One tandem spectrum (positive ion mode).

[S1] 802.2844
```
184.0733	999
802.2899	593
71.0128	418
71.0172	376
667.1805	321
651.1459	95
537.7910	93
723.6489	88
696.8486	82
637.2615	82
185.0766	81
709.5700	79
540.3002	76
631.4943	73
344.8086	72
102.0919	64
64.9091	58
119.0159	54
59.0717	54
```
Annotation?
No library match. Formula: undetermined. Low-mass fragments fit 102.0919 C5H12NO+, 71.0128 C3H3O2+. Retention 18.6 min.

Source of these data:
Mass spectrometer: Q Exactive
Preparation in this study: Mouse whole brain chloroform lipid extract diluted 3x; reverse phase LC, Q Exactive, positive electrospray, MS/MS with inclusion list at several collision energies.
Material: lipid standard mix
Run type: standard
Study: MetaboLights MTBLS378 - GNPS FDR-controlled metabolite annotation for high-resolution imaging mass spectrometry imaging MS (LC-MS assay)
